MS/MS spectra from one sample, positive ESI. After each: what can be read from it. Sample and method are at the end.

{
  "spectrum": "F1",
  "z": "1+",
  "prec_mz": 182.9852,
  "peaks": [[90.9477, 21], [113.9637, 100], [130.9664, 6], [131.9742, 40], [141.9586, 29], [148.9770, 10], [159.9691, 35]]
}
Reads as inorganic or metal-containing ion. Confidence 0.80. Retention 4.9 min.

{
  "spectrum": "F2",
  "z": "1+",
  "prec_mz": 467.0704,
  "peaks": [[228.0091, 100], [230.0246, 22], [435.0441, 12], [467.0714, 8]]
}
Neutral losses: CH4O to 435.0441. Tentative composition C21H20N2NaO5S2+. This ion alone may not settle the call. Confidence 0.83. Retention 4.9 min.

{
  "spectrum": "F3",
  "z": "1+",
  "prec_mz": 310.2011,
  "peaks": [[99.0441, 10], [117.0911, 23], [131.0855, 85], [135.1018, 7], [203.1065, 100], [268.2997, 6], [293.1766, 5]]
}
Likely formula C17H24O4 ([M+NH4]+, ion C17H28NO4+). Confidence 0.99. Retention 4.9 min.

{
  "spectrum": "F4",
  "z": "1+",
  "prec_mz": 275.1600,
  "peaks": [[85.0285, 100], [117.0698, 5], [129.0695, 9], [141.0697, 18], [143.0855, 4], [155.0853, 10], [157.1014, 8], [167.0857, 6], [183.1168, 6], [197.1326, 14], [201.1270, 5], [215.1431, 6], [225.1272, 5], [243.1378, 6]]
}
Tentative composition C12H23N2O5+. Confidence 0.51. Retention 5.0 min.

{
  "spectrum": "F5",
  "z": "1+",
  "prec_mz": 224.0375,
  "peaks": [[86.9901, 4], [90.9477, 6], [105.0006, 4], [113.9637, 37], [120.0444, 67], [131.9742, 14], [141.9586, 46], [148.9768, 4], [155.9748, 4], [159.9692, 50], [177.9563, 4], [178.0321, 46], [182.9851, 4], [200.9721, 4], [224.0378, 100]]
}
Neutral losses: CH2O2 to 178.0321. [M+H]+ of C10H9NO3S; best candidate, uncertain: Dihydroaeruginoic acid, O=C(O)C1CSC(c2ccccc2O)=N1. Class: Carboxylic acids and derivatives. Confidence 0.66. Retention 5.0 min.
Ranked candidates for C10H9NO3S [M+H]+: Dihydroaeruginoic acid, O=C(O)C1CSC(c2ccccc2O)=N1 0.66; O=C(O)C1CSC(c2ccc(O)cc2)=N1 0.04; O=C(O)C1CN=C(c2cccc(O)c2)S1 0.04; O=C(O)C1CN=C(c2ccccc2O)S1 0.03; other 0.23

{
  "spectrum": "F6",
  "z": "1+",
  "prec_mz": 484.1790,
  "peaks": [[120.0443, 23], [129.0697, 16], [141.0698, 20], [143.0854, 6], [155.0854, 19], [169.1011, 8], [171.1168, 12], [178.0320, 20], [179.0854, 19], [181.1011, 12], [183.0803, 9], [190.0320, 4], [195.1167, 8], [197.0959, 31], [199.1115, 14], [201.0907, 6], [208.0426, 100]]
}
Tentative composition C26H30NO6S+. Confidence 0.56. Retention 5.0 min.

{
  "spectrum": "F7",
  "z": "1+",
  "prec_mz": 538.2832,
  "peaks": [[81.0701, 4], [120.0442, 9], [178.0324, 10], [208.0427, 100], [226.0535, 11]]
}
Formula candidates: C28H44NO7S+ (95% of fragment height). The first would be C28H43NO7S as [M+H]+. Retention 5.0 min.

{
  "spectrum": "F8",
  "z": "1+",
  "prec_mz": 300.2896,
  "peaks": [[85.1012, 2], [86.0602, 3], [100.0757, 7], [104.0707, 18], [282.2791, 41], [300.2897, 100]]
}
Neutral losses: H2O to 282.2791. Tentatively the lipid SPB 18:1;O2 (C18H37NO2, [M+H]+). Confidence 0.57. Retention 5.0 min.

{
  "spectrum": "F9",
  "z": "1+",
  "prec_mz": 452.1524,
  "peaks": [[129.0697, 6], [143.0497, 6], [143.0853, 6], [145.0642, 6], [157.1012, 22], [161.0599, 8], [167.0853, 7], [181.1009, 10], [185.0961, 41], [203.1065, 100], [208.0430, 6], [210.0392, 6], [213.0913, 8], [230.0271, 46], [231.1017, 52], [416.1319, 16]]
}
Neutral losses: 2 H2O to 416.1319. Fragments with one fitting formula: 157.1012 C12H13+, 143.0853 C11H11+, 129.0697 C10H9+. Formula candidates: C25H26NO5S+ (100% of fragment height); C19H27NNaO10+ (100% of fragment height). The first would be C25H25NO5S as [M+H]+. Retention 5.0 min.

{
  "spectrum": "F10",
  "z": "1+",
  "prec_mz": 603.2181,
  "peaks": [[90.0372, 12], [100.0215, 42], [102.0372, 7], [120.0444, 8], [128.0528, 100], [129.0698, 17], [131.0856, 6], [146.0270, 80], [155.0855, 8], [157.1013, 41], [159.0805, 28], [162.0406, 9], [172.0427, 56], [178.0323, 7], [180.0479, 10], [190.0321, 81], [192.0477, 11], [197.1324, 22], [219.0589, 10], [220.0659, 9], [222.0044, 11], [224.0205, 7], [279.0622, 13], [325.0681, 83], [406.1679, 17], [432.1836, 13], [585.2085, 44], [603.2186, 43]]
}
Neutral losses: H2O to 585.2085. Fragments with one fitting formula: 157.1013 C12H13+, 155.0855 C12H11+, 131.0856 C10H11+, 129.0698 C10H9+. Retention 5.0 min.

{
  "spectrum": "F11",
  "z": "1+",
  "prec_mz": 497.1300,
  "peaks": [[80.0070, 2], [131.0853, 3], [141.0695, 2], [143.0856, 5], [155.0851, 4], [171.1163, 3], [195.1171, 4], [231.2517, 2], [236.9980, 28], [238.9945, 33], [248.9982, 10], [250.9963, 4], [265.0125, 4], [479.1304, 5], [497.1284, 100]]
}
Fragments with one fitting formula: 171.1163 C13H15+, 155.0851 C12H11+, 143.0856 C11H11+, 141.0695 C11H9+, 131.0853 C10H11+. Retention 5.1 min.

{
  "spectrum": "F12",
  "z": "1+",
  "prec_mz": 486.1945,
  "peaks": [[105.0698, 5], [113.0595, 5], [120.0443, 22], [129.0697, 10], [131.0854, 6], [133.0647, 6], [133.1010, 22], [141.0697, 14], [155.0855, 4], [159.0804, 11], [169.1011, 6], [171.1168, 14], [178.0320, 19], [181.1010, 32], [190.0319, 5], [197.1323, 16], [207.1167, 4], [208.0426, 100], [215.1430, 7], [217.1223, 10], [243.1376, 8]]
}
Tentative composition C26H32NO6S+. This ion alone may not settle the call. Confidence 0.57. Retention 5.1 min.

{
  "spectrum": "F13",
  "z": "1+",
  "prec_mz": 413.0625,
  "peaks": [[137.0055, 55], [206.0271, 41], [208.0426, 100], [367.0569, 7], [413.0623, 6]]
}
Probably not a sample metabolite as such: iron adduct ion, FeC12H23NO11+. Confidence 0.50. Retention 5.1 min.

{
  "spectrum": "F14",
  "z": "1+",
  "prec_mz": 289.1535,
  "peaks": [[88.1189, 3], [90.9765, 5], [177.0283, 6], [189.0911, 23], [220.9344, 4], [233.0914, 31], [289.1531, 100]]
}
Neutral losses: C4H8 to 233.0914. Tentatively Triisobutyl phosphate, CC(C)COP(=O)(OCC(C)C)OCC(C)C or a related isomer (C12H27O4P, [M+Na]+). Class: Organic phosphoric acids and derivatives. Confidence 0.53. Retention 5.1 min.
Ranked candidates for C12H27O4P [M+Na]+: Triisobutyl phosphate, CC(C)COP(=O)(OCC(C)C)OCC(C)C 0.18; Tributyl phosphate, CCCCOP(=O)(OCCCC)OCCCC 0.14; other 0.68

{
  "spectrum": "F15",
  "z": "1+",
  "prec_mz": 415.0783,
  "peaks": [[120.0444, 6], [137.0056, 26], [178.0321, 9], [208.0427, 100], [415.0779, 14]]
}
Tentative composition C20H19N2O4S2+. Confidence 0.77. Retention 5.2 min.

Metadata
Organism or sample type: Pseudomonas
Instrument: Q Exactive
Run details: fraction: 1
Title: Fractions Pseudomonas
